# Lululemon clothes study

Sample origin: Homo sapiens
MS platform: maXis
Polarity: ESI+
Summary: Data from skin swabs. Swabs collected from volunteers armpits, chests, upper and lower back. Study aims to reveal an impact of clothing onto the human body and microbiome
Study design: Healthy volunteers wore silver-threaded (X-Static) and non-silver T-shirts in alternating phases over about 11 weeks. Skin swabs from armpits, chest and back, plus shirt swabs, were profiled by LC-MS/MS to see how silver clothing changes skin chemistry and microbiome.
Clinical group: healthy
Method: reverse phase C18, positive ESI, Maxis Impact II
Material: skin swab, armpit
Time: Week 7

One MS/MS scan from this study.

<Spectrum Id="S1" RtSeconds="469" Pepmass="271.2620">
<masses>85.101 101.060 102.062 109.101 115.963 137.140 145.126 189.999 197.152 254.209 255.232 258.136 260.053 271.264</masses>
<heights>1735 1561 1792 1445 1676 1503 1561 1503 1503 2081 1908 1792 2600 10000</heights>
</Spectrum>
Tentative composition C17H35O2+. This scan alone may not settle the call.
